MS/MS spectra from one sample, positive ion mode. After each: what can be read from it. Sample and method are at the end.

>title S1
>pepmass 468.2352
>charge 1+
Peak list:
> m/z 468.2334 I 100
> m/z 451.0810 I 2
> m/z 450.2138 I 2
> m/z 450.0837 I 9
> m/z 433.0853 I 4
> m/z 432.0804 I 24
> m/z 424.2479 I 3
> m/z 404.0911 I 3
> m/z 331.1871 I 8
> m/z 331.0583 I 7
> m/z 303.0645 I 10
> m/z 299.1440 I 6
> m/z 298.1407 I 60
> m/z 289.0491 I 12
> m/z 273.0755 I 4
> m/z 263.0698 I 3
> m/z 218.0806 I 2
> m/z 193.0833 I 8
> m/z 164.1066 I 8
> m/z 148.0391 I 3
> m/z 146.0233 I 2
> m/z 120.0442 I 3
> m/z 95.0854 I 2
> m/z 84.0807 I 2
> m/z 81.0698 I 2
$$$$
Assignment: Best ion formula, uncertain: C25H35NNaO6+. This ion alone may not settle the call. Estimated probability 0.81. RT 5.5 min.
Peak formulas, by exact mass: m/z 120.0442 C7H6NO+; m/z 148.0391 C8H6NO2+; m/z 164.1066 C10H14NO+; m/z 193.0833 C9H14NaO3+; m/z 273.0755 C15H13O5+; m/z 298.1407 C16H21NNaO3+; m/z 331.1871 C18H28NaO4+; m/z 468.2334 C25H35NNaO6+ precursor

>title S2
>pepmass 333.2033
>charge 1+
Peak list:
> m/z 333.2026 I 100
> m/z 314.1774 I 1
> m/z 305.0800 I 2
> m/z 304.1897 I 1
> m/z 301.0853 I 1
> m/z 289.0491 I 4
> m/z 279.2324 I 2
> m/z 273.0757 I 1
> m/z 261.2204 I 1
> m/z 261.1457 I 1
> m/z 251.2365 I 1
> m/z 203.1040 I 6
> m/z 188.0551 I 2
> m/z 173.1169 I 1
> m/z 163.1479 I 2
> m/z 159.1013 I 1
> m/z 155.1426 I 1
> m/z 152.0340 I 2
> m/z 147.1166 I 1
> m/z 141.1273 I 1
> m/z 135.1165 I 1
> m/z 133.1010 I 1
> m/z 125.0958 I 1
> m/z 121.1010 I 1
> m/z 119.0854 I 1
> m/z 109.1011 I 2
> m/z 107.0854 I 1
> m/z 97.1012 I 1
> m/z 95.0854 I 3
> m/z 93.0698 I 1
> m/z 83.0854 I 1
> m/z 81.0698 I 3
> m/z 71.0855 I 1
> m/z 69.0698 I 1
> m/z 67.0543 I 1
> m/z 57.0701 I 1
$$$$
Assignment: Best ion formula, uncertain: C18H30NaO4+. Estimated probability 0.57. RT 5.5 min.
Peak formulas, by exact mass: m/z 57.0701 C4H9+; m/z 67.0543 C5H7+; m/z 69.0698 C5H9+; m/z 71.0855 C5H11+; m/z 81.0698 C6H9+; m/z 83.0854 C6H11+; m/z 93.0698 C7H9+; m/z 95.0854 C7H11+; m/z 97.1012 C7H13+; m/z 107.0854 C8H11+; m/z 109.1011 C8H13+; m/z 119.0854 C9H11+; m/z 125.0958 C8H13O+; m/z 133.1010 C10H13+; m/z 135.1165 C10H15+; m/z 141.1273 C9H17O+; m/z 147.1166 C11H15+; m/z 155.1426 C10H19O+; m/z 159.1013 C8H15O3+; m/z 163.1479 C12H19+; m/z 173.1169 C9H17O3+; m/z 203.1040 C11H16NaO2+; m/z 261.1457 C14H22NaO3+; m/z 333.2026 C18H30NaO4+ precursor

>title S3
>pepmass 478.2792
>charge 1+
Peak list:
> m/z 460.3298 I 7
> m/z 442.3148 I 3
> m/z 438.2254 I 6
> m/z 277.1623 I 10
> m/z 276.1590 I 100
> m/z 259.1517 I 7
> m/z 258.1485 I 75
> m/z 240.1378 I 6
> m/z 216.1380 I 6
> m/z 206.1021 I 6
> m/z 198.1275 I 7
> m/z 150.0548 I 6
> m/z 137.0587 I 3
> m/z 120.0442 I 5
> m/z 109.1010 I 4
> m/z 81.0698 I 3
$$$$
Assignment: Ion C26H40NO7+, likely [M+H]+ of C26H39NO7; structure open. Estimated probability 0.73. RT 5.5 min.
Peak formulas, by exact mass: m/z 120.0442 C7H6NO+; m/z 150.0548 C8H8NO2+; m/z 198.1275 C14H16N+; m/z 206.1021 C8H16NO5+; m/z 216.1380 C14H18NO+; m/z 240.1378 C16H18NO+; m/z 258.1485 C16H20NO2+; m/z 276.1590 C16H22NO3+

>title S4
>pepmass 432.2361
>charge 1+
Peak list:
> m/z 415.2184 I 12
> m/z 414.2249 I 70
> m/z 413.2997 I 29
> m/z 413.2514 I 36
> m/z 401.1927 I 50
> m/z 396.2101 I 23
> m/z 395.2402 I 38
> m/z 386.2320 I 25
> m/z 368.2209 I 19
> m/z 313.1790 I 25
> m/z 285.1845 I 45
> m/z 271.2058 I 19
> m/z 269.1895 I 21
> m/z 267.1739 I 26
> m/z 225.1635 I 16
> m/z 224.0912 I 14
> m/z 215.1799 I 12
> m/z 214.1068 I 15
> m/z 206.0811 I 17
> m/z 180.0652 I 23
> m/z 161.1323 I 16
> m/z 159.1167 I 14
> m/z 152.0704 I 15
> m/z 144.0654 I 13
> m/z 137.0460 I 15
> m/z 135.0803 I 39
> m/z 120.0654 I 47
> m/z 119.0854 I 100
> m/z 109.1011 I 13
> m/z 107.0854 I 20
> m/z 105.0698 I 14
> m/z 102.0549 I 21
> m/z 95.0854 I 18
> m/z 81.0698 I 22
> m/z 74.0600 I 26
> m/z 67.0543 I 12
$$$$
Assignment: Ion C24H34NO6+, likely [M+H]+ of C24H33NO6; structure open. This scan alone may not settle the call. Estimated probability 0.85. RT 5.5 min.
Peak formulas, by exact mass: m/z 67.0543 C5H7+; m/z 74.0600 C3H8NO+; m/z 81.0698 C6H9+; m/z 95.0854 C7H11+; m/z 102.0549 C4H8NO2+; m/z 105.0698 C8H9+; m/z 107.0854 C8H11+; m/z 109.1011 C8H13+; m/z 119.0854 C9H11+; m/z 120.0654 C4H10NO3+; m/z 135.0803 C9H11O+; m/z 137.0460 C7H7NO2+•; m/z 144.0654 C6H10NO3+; m/z 152.0704 C8H10NO2+; m/z 159.1167 C12H15+; m/z 161.1323 C12H17+; m/z 180.0652 C9H10NO3+; m/z 206.0811 C11H12NO3+; m/z 214.1068 C10H16NO4+; m/z 215.1799 C16H23+; m/z 224.0912 C11H14NO4+; m/z 225.1635 C17H21+; m/z 267.1739 C19H23O+; m/z 269.1895 C19H25O+; m/z 271.2058 C19H27O+; m/z 285.1845 C19H25O2+; m/z 313.1790 C20H25O3+; m/z 368.2209 C23H30NO3+; m/z 386.2320 C23H32NO4+

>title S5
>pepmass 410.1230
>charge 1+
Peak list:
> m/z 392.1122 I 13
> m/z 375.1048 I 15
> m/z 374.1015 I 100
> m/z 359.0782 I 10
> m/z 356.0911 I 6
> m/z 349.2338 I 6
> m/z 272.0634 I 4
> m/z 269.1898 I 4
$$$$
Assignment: Ion C22H20NO7+, likely [M+H]+ of C22H19NO7; structure open. Estimated probability 0.86. RT 5.5 min.
Peak formulas, by exact mass: m/z 356.0911 C22H14NO4+; m/z 374.1015 C22H16NO5+; m/z 392.1122 C22H18NO6+

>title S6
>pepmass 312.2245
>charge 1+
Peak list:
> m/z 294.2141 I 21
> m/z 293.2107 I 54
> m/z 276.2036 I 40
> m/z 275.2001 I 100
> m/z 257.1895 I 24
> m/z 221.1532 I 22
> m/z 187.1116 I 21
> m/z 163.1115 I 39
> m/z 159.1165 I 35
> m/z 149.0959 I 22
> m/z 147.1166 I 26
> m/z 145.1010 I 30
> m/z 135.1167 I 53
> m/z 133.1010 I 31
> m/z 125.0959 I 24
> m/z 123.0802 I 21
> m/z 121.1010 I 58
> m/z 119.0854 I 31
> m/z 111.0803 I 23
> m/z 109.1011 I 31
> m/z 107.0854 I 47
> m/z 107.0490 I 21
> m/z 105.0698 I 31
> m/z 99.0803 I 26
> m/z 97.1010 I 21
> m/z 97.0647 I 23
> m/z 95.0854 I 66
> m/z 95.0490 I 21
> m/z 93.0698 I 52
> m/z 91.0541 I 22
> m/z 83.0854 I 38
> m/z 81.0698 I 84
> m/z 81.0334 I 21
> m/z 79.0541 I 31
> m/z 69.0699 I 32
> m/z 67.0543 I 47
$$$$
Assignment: Composition C18H31O4+; not identified further. The selected precursor is its M+1 isotope peak. Estimated probability 0.96. RT 5.5 min.

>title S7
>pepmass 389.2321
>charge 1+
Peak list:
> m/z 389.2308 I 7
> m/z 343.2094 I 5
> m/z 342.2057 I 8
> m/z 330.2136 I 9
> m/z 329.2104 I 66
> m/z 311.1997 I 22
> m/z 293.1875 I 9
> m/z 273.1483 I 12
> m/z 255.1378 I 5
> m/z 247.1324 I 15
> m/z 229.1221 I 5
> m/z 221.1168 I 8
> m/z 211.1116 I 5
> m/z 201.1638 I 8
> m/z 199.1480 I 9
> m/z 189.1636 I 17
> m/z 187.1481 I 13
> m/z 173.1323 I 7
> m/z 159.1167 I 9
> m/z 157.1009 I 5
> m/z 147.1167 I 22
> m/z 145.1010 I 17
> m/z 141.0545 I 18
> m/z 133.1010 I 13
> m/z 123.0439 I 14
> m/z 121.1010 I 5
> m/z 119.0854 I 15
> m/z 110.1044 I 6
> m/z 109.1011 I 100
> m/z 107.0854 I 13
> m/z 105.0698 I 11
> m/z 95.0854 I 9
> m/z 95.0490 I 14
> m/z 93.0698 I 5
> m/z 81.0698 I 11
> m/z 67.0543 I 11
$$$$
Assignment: Ion C23H33O5+, likely [M+H]+ of C23H32O5; structure open. Class: Prenol lipids. Estimated probability 0.89. RT 5.5 min.
Candidates for C23H32O5 [M+H]+, with the chance of each: Tricycloalternarene b, CC(=O)OCC(C)=CCCC(C)C1=CCC2(C)OC3=C(CC12)C(=O)C(O)CC3 (0.11); CC(=O)OC(C)(C)C=CCC(C)C1=CCC2(C)OC3=C(CC12)C(=O)C(O)CC3 (in silico) (0.04); CC(=O)OCC(C)=CCCC(C)C1=CCC2(C)OC3=C(CC12)C(=O)CCC3O (in silico) (0.04); not listed (0.81)
Peak formulas, by exact mass: m/z 67.0543 C5H7+; m/z 81.0698 C6H9+; m/z 93.0698 C7H9+; m/z 95.0490 C6H7O+; m/z 95.0854 C7H11+; m/z 105.0698 C8H9+; m/z 107.0854 C8H11+; m/z 109.1011 C8H13+; m/z 119.0854 C9H11+; m/z 123.0439 C7H7O2+; m/z 133.1010 C10H13+; m/z 141.0545 C7H9O3+; m/z 145.1010 C11H13+; m/z 147.1167 C11H15+; m/z 157.1009 C12H13+; m/z 159.1167 C12H15+; m/z 173.1323 C13H17+; m/z 187.1481 C14H19+; m/z 189.1636 C14H21+; m/z 199.1480 C15H19+; m/z 201.1638 C15H21+; m/z 211.1116 C15H15O+; m/z 221.1168 C13H17O3+; m/z 229.1221 C15H17O2+; m/z 247.1324 C15H19O3+; m/z 255.1378 C17H19O2+; m/z 273.1483 C17H21O3+; m/z 311.1997 C21H27O2+; m/z 329.2104 C21H29O3+; m/z 389.2308 C23H33O5+ precursor

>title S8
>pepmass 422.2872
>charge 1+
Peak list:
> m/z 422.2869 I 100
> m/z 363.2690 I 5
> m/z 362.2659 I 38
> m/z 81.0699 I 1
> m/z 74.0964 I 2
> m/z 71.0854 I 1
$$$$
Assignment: Ion C22H41NNaO5+, likely [M+Na]+ of C22H41NO5; structure open. Estimated probability 0.80. RT 5.5 min.
Peak formulas, by exact mass: m/z 74.0964 C4H12N+; m/z 362.2659 C20H37NNaO3+; m/z 422.2869 C22H41NNaO5+ precursor

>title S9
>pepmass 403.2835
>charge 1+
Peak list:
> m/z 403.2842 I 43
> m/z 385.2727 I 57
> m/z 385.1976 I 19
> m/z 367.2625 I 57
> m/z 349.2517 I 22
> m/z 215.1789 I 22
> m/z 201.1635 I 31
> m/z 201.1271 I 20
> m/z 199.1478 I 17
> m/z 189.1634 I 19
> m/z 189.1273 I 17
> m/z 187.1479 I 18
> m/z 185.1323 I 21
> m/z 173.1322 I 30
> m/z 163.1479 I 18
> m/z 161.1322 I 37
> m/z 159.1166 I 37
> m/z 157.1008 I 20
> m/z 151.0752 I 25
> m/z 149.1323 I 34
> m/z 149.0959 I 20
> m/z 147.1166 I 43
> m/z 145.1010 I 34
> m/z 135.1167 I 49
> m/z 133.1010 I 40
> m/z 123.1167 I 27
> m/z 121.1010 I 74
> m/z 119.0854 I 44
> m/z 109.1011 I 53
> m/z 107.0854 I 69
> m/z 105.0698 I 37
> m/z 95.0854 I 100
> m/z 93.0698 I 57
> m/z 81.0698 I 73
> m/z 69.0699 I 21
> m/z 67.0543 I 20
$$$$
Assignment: Tentatively terpestacin, CC1=CCC2(C)C(=O)C(O)=C(C(C)CO)C2CC=C(C)C(O)CCC(C)=CCC1 (C25H38O4, [M+H]+). Estimated probability 0.51. RT 5.5 min.
Candidates for C25H38O4 [M+H]+, with the chance of each: terpestacin, CC1=CCC2(C)C(=O)C(O)=C(C(C)CO)C2CC=C(C)C(O)CCC(C)=CCC1 (0.51); not listed (0.49)
Peak formulas, by exact mass: m/z 67.0543 C5H7+; m/z 69.0699 C5H9+; m/z 81.0698 C6H9+; m/z 93.0698 C7H9+; m/z 95.0854 C7H11+; m/z 105.0698 C8H9+; m/z 107.0854 C8H11+; m/z 109.1011 C8H13+; m/z 119.0854 C9H11+; m/z 123.1167 C9H15+; m/z 133.1010 C10H13+; m/z 135.1167 C10H15+; m/z 145.1010 C11H13+; m/z 147.1166 C11H15+; m/z 149.0959 C10H13O+; m/z 149.1323 C11H17+; m/z 151.0752 C9H11O2+; m/z 157.1008 C12H13+; m/z 159.1166 C12H15+; m/z 161.1322 C12H17+; m/z 163.1479 C12H19+; m/z 173.1322 C13H17+; m/z 185.1323 C14H17+; m/z 187.1479 C14H19+; m/z 189.1273 C13H17O+; m/z 189.1634 C14H21+; m/z 199.1478 C15H19+; m/z 201.1271 C14H17O+; m/z 201.1635 C15H21+; m/z 215.1789 C16H23+; m/z 349.2517 C25H33O+; m/z 367.2625 C25H35O2+; m/z 385.2727 C25H37O3+; m/z 403.2842 C25H39O4+ precursor

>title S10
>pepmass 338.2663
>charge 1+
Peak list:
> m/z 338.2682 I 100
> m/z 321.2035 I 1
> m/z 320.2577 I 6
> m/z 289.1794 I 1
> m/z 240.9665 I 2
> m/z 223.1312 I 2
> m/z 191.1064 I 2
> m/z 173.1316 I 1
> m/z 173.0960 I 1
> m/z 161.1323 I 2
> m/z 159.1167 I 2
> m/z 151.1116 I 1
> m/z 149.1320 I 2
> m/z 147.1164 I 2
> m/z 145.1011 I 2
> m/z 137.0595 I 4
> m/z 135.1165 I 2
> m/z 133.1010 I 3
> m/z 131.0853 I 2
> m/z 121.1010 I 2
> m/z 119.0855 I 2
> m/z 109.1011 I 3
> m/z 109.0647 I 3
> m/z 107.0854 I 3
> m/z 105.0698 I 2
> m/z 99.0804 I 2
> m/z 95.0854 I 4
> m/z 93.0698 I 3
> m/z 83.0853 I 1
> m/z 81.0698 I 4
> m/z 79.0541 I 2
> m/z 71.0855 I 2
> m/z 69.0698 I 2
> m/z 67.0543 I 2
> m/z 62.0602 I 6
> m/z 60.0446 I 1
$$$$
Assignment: Small ions: 135.1165 C10H15+, 133.1010 C10H13+, 131.0853 C10H11+, 119.0855 C9H11+, 109.1011 C8H13+, 109.0647 C7H9O+, 107.0854 C8H11+, 105.0698 C8H9+, 99.0804 C6H11O+, 95.0854 C7H11+, 93.0698 C7H9+, 83.0853 C6H11+, 81.0698 C6H9+, 79.0541 C6H7+, 71.0855 C5H11+, 69.0698 C5H9+, 67.0543 C5H7+, 62.0602 C2H8NO+, 60.0446 C2H6NO+. RT 5.6 min.

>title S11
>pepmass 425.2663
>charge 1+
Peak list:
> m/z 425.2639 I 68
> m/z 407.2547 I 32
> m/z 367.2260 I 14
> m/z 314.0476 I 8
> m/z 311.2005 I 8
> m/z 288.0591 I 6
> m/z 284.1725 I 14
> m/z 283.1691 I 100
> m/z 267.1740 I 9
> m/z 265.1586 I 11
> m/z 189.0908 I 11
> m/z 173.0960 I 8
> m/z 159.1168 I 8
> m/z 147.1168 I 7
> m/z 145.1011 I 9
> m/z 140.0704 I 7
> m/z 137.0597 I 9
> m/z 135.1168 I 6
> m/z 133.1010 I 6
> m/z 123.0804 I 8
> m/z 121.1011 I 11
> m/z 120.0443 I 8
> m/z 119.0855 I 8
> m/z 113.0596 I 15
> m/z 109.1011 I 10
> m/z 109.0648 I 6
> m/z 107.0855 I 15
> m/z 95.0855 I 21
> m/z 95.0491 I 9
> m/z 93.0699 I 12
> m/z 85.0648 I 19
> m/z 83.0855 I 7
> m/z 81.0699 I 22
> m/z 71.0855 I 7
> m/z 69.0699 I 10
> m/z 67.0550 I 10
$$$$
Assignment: Formula candidates: C25H38NaO4+ (87% of fragment height). Losses from the precursor: H2O to 407.2547. Small ions: 159.1168 C12H15+, 147.1168 C11H15+, 145.1011 C11H13+, 140.0704 C7H10NO2+, 137.0597 C8H9O2+, 135.1168 C10H15+, 133.1010 C10H13+, 123.0804 C8H11O+, 119.0855 C9H11+, 113.0596 C6H9O2+, 109.1011 C8H13+, 109.0648 C7H9O+, 107.0855 C8H11+, 95.0855 C7H11+, 95.0491 C6H7O+, 93.0699 C7H9+, 85.0648 C5H9O+, 83.0855 C6H11+, 81.0699 C6H9+, 71.0855 C5H11+, 69.0699 C5H9+. RT 5.6 min.

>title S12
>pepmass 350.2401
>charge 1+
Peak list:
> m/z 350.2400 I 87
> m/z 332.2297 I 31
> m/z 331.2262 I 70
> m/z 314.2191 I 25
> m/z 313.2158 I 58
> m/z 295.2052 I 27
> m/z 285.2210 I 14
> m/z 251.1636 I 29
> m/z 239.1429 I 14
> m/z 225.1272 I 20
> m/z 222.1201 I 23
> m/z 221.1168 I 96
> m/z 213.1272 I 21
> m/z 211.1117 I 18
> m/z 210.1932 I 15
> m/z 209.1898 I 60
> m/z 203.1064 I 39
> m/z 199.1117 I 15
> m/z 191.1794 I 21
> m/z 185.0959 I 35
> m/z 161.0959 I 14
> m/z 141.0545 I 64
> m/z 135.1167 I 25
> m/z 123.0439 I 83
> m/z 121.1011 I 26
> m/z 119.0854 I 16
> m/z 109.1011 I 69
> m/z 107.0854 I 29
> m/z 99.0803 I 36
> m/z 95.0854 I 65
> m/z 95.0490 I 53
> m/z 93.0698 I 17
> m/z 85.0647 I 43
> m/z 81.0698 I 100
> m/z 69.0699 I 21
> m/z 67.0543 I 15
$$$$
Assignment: Best ion formula, uncertain: C21H33O4+. The selected precursor is its M+1 isotope peak. Estimated probability 0.86. RT 5.6 min.

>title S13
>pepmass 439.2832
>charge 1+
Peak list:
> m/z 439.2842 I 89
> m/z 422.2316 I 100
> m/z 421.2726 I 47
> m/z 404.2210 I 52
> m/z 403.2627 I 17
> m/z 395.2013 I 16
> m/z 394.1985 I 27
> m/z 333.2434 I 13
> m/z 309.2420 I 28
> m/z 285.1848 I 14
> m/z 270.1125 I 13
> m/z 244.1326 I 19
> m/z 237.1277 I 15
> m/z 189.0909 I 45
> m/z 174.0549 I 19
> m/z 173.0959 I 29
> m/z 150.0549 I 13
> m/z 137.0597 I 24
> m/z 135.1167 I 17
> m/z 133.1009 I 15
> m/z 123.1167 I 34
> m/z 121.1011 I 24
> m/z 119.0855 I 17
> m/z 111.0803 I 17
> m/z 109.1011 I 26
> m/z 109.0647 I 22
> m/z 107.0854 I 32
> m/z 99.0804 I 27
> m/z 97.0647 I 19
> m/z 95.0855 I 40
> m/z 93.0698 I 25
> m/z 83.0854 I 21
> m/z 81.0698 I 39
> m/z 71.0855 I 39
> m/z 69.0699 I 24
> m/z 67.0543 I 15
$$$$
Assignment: Composition C28H39O4+; not identified further. Estimated probability 0.93. RT 5.6 min.
Peak formulas, by exact mass: m/z 67.0543 C5H7+; m/z 69.0699 C5H9+; m/z 71.0855 C5H11+; m/z 81.0698 C6H9+; m/z 83.0854 C6H11+; m/z 93.0698 C7H9+; m/z 95.0855 C7H11+; m/z 97.0647 C6H9O+; m/z 99.0804 C6H11O+; m/z 107.0854 C8H11+; m/z 109.0647 C7H9O+; m/z 109.1011 C8H13+; m/z 111.0803 C7H11O+; m/z 119.0855 C9H11+; m/z 123.1167 C9H15+; m/z 133.1009 C10H13+; m/z 135.1167 C10H15+; m/z 137.0597 C8H9O2+; m/z 173.0959 C12H13O+; m/z 189.0909 C12H13O2+; m/z 237.1277 C17H17O+; m/z 285.1848 C19H25O2+; m/z 309.2420 C19H33O3+; m/z 403.2627 C28H35O2+; m/z 421.2726 C28H37O3+; m/z 439.2842 C28H39O4+ precursor

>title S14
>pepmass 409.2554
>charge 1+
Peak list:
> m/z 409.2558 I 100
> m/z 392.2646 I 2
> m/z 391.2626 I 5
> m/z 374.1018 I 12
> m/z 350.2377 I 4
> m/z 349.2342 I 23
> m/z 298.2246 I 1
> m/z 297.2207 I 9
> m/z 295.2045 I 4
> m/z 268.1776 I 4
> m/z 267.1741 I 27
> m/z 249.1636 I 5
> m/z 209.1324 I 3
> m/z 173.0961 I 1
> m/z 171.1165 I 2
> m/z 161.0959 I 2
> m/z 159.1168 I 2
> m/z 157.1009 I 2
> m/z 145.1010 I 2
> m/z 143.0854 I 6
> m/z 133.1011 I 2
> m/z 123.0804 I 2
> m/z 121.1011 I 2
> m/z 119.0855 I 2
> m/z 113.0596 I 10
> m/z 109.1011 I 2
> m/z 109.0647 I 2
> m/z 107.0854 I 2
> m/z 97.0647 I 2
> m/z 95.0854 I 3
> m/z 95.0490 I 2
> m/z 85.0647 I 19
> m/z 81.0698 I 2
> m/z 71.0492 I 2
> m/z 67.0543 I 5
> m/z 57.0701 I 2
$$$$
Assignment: Ion C21H38NaO6+, likely [M+Na]+ of C21H38O6; structure open. This scan alone may not settle the call. Estimated probability 0.90. RT 5.6 min.
Candidates for C21H38O6 [M+Na]+, with the chance of each: CCCCCC1OC(C(CCCCCCCC(=O)OC)OC(C)=O)CC1O (0.09); 8-acetyloxy-2,2,14,14-tetramethylpentadecanedioic acid, CC(=O)OC(CCCCCC(C)(C)C(=O)O)CCCCCC(C)(C)C(=O)O (0.05); not listed (0.86)
Peak formulas, by exact mass: m/z 57.0701 C4H9+; m/z 67.0543 C5H7+; m/z 71.0492 C4H7O+; m/z 81.0698 C6H9+; m/z 85.0647 C5H9O+; m/z 95.0490 C6H7O+; m/z 95.0854 C7H11+; m/z 97.0647 C6H9O+; m/z 107.0854 C8H11+; m/z 109.0647 C7H9O+; m/z 109.1011 C8H13+; m/z 113.0596 C6H9O2+; m/z 119.0855 C9H11+; m/z 123.0804 C8H11O+; m/z 133.1011 C10H13+; m/z 143.0854 C11H11+; m/z 145.1010 C11H13+; m/z 157.1009 C12H13+; m/z 159.1168 C12H15+; m/z 161.0959 C11H13O+; m/z 171.1165 C13H15+; m/z 173.0961 C12H13O+; m/z 209.1324 C16H17+; m/z 267.1741 C19H23O+; m/z 349.2342 C19H34NaO4+; m/z 409.2558 C21H38NaO6+ precursor

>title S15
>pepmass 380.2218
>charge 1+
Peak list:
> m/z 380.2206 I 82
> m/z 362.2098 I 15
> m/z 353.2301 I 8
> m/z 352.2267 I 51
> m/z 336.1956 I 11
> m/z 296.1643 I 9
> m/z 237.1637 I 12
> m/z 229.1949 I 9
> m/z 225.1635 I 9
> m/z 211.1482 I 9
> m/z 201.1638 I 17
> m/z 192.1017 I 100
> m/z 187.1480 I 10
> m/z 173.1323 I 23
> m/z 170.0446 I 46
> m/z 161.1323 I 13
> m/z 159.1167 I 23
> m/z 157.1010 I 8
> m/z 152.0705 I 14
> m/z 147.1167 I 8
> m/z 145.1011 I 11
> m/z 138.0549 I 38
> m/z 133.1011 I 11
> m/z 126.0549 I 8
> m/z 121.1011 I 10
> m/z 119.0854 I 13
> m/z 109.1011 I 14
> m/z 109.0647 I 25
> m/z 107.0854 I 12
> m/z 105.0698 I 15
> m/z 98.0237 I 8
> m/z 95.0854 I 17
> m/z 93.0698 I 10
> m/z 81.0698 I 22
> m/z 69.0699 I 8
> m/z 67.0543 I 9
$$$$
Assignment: Composition C24H30NO3+; not identified further. This scan alone may not settle the call. Estimated probability 0.92. RT 5.6 min.
Peak formulas, by exact mass: m/z 67.0543 C5H7+; m/z 69.0699 C5H9+; m/z 81.0698 C6H9+; m/z 93.0698 C7H9+; m/z 95.0854 C7H11+; m/z 98.0237 C4H4NO2+; m/z 105.0698 C8H9+; m/z 107.0854 C8H11+; m/z 109.0647 C7H9O+; m/z 109.1011 C8H13+; m/z 119.0854 C9H11+; m/z 126.0549 C6H8NO2+; m/z 133.1011 C10H13+; m/z 138.0549 C7H8NO2+; m/z 145.1011 C11H13+; m/z 147.1167 C11H15+; m/z 152.0705 C8H10NO2+; m/z 157.1010 C12H13+; m/z 159.1167 C12H15+; m/z 161.1323 C12H17+; m/z 173.1323 C13H17+; m/z 187.1480 C14H19+; m/z 192.1017 C11H14NO2+; m/z 201.1638 C15H21+; m/z 211.1482 C16H19+; m/z 225.1635 C17H21+; m/z 229.1949 C17H25+; m/z 237.1637 C18H21+; m/z 296.1643 C19H22NO2+; m/z 336.1956 C22H26NO2+; m/z 352.2267 C23H30NO2+; m/z 380.2206 C24H30NO3+ precursor

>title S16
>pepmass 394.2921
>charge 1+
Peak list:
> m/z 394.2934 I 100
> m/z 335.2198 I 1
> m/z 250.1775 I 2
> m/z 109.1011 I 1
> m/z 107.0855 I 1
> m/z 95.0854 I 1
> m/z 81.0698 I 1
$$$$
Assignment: A weak lead: NAE 19:1;O2, C21H41NO4, [M+Na]+. This ion alone may not settle the call. Estimated probability 0.71. RT 5.6 min.
Peak formulas, by exact mass: m/z 81.0698 C6H9+; m/z 95.0854 C7H11+; m/z 107.0855 C8H11+; m/z 109.1011 C8H13+; m/z 250.1775 C13H25NNaO2+; m/z 335.2198 C18H32NaO4+; m/z 394.2934 C21H41NNaO4+ precursor

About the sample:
Organism: Alternaria
Acquired on: Q Exactive
Method: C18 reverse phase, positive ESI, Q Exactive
Material: fungal culture extract
Extract: ethyl acetate
Time: 3 weeks
Title: Chemical and Genetic Fungal Diversity
